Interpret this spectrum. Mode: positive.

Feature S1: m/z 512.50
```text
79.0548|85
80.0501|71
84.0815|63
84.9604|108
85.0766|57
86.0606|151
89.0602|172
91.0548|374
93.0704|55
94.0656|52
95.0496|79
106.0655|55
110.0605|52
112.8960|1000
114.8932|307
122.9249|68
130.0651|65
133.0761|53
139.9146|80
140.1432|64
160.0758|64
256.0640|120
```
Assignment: Likely inorganic or metal-containing ion. A better scan would help confirm this. (p = 0.78). tR 166 s.

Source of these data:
Species named by the depositors: Water
Study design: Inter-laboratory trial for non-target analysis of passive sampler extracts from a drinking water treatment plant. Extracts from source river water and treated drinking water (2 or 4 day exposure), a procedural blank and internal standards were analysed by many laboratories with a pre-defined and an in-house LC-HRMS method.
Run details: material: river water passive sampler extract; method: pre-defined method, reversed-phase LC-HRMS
Keywords: Network
